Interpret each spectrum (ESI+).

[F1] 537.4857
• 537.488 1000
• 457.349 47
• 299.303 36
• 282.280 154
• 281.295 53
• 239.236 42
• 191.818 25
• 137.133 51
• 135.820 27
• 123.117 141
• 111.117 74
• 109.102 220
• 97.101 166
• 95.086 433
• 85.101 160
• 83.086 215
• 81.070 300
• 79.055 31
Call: Fragments with one fitting formula: 137.133 C10H17+, 123.117 C9H15+, 111.117 C8H15+, 109.102 C8H13+, 97.101 C7H13+, 95.086 C7H11+, 85.101 C6H13+, 83.086 C6H11+, 81.070 C6H9+, 79.055 C6H7+. Formula: undetermined. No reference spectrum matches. Elutes at 327 s.

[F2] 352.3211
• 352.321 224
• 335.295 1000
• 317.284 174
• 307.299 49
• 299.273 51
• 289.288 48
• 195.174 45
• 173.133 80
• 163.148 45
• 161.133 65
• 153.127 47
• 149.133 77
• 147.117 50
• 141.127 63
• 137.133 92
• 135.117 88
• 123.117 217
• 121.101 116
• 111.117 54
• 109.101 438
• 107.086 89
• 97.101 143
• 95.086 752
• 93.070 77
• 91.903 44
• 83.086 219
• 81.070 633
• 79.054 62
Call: A weak lead: FA 22:3, C22H38O2, [M+NH4]+. Confidence 0.55. Elutes at 335 s.
Peak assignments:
- 79.054 C6H7+
- 81.070 C6H9+
- 83.086 C6H11+
- 93.070 C7H9+
- 95.086 C7H11+
- 97.101 C7H13+
- 107.086 C8H11+
- 109.101 C8H13+
- 111.117 C8H15+
- 121.101 C9H13+
- 123.117 C9H15+
- 135.117 C10H15+
- 137.133 C10H17+
- 141.127 C9H17O+
- 147.117 C11H15+
- 149.133 C11H17+
- 153.127 C10H17O+
- 161.133 C12H17+
- 163.148 C12H19+
- 173.133 C13H17+
- 195.174 C13H23O+
- 299.273 C22H35+ (2 H2O + NH3 lost)
- 307.299 C21H39O+ (CH3NO lost)
- 317.284 C22H37O+ (H2O + NH3 lost)
- 335.295 C22H39O2+ (NH3 lost)
- 352.321 C22H42NO2+ (precursor)

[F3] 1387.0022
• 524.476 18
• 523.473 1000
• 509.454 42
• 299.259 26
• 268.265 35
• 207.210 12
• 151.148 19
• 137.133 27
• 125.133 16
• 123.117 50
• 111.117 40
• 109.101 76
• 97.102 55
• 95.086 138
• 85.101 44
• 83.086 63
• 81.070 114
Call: Fragments with one fitting formula: 109.101 C8H13+, 97.102 C7H13+, 95.086 C7H11+, 83.086 C6H11+, 81.070 C6H9+. Formula: undetermined. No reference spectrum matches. Elutes at 338 s.

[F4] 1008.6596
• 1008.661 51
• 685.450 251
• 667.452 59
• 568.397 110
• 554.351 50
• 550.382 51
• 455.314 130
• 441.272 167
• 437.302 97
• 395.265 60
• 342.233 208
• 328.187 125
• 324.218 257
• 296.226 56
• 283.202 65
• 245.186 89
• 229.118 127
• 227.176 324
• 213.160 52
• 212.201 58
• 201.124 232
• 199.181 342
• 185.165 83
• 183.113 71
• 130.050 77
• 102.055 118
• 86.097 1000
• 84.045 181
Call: Ion C51H90N7O13+, likely [M+H]+ of C51H89N7O13; structure open. Likely class: Peptidomimetics. Confidence 0.99. Elutes at 336 s.
Peak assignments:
- 84.045 C4H6NO+
- 86.097 C5H12N+
- 102.055 C4H8NO2+
- 130.050 C5H8NO3+
- 183.113 C9H15N2O2+
- 185.165 C10H21N2O+
- 199.181 C11H23N2O+
- 201.124 C9H17N2O3+
- 212.201 C13H26NO+
- 213.160 C11H21N2O2+
- 227.176 C12H23N2O2+
- 229.118 C10H17N2O4+
- 245.186 C12H25N2O3+
- 283.202 C15H27N2O3+
- 342.233 C26H30+•
- 1008.661 C51H90N7O13+ (precursor)
Chance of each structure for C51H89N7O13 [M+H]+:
- Surfactin A, CC(C)CCCCCCCC1CC(=O)NC(CCC(=O)O)C(=O)NC(CC(C)C)C(=O)NC(CC(C)C)C(=O)NC(C(C)C)C(=O)NC(CC(=O)O)C(=O)NC(CC(C)C)C(=O)NC(CC(C)C)C(=O)O1, p=30%
- CCC(C)CCCCCCC1CC(=O)NC(CCC(=O)O)C(=O)NC(CC(C)C)C(=O)NC(CC(C)C)C(=O)NC(C(C)C)C(=O)NC(CC(=O)O)C(=O)NC(CC(C)C)C(=O)NC(C(C)CC)C(=O)O1, p=16%
- CCC(C)CCCCCCC1CC(=O)NC(CCC(=O)O)C(=O)NC(CC(C)C)C(=O)NC(CC(C)C)C(=O)NC(C(C)C)C(=O)NC(CC(=O)O)C(=O)NC(CC(C)C)C(=O)NC(CC(C)C)C(=O)O1, p=16%
- CCC(C)C1NC(=O)C(CC(C)C)NC(=O)C(CC(=O)O)NC(=O)C(C(C)C)NC(=O)C(CC(C)C)NC(=O)C(CC(C)C)NC(=O)C(CCC(=O)O)NC(=O)CC(CCCCCCCC(C)C)OC1=O, p=13%
- none of these, p=25%

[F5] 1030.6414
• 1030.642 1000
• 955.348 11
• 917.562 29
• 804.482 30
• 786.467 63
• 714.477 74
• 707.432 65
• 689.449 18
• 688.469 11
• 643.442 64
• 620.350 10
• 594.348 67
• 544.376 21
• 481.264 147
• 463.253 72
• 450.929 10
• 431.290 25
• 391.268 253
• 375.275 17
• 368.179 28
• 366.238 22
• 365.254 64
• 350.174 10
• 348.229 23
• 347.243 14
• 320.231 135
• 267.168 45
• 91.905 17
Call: Ion C51H89N7NaO13+, likely [M+Na]+ of C51H89N7O13; structure open. Confidence 0.99. Elutes at 336 s.
Peak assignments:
- 267.168 C12H24N2NaO3+
- 320.231 C16H31N3NaO2+
- 786.467 C41H64N5O10+
- 1030.642 C51H89N7NaO13+ (precursor)
Chance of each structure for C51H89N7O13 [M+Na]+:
- Surfactin A, CC(C)CCCCCCCC1CC(=O)NC(CCC(=O)O)C(=O)NC(CC(C)C)C(=O)NC(CC(C)C)C(=O)NC(C(C)C)C(=O)NC(CC(=O)O)C(=O)NC(CC(C)C)C(=O)NC(CC(C)C)C(=O)O1, p=17%
- CCC(C)C1NC(=O)C(CC(C)C)NC(=O)C(CC(=O)O)NC(=O)C(C(C)C)NC(=O)C(CC(C)C)NC(=O)C(CC(C)C)NC(=O)C(CCC(=O)O)NC(=O)CC(CCCCCCCC(C)C)OC1=O, p=8%
- CCC(C)CCCCCCC1CC(=O)NC(CCC(=O)O)C(=O)NC(CC(C)C)C(=O)NC(CC(C)C)C(=O)NC(C(C)C)C(=O)NC(CC(=O)O)C(=O)NC(CC(C)C)C(=O)NC(CC(C)C)C(=O)O1, p=8%
- CCC(C)CCCCCCC1CC(=O)NC(CCC(=O)O)C(=O)NC(CC(C)C)C(=O)NC(CC(C)C)C(=O)NC(C(C)C)C(=O)NC(CC(=O)O)C(=O)NC(CC(C)C)C(=O)NC(C(C)CC)C(=O)O1, p=6%
- Gageostatin C, CCC(C)CC(C)CCCC=CC(=O)NC(CCC(=O)O)C(=O)NC(CC(C)C)C(=O)NC(CC(C)C)C(=O)NC(C(=O)NC(CC(=O)O)C(=O)NC(CC(C)C)C(=O)NC(CC(C)C)C(=O)O)C(C)C, p=3%
- none of these, p=58%

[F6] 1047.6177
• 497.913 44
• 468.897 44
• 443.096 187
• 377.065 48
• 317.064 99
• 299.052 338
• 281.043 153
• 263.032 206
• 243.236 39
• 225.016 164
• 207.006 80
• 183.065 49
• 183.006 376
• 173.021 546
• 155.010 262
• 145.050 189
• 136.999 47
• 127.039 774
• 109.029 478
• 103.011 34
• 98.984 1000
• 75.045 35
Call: Ion formula probably C50H96O20P+. Confidence 0.70. Elutes at 325 s.
Peak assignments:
- 98.984 H4O4P+
- 109.029 C6H5O2+
- 127.039 C6H7O3+
- 136.999 C3H6O4P+
- 145.050 C6H9O4+
- 155.010 C3H8O5P+
- 173.021 C3H10O6P+
- 183.006 C4H8O6P+
- 183.065 C9H11O4+
- 207.006 C6H8O6P+
- 225.016 C6H10O7P+
- 263.032 C9H12O7P+
- 281.043 C9H14O8P+
- 299.052 C9H16O9P+
- 317.064 C9H18O10P+
- 443.096 C15H24O13P+

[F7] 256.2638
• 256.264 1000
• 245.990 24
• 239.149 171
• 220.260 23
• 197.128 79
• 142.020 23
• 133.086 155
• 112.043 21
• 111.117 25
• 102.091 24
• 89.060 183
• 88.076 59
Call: Ion formula probably C16H34NO+. May be an in-source fragment. Elutes at 340 s.

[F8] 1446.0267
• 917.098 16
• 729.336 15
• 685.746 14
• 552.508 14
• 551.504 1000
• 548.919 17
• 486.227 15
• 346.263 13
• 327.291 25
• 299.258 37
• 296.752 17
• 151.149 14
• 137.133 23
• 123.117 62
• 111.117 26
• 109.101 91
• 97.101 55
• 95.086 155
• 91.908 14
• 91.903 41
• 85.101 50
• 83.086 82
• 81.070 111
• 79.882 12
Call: Composition C76H151O20P2+; not identified further. Another ion of the same compound would help confirm this. Much of the strong signal is not assigned to this ion. Elutes at 334 s.

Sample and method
Species: Bacillus subtilis
Acquired on: Q Exactive
Study: Bacillus-Fungus interaction IV
Keywords: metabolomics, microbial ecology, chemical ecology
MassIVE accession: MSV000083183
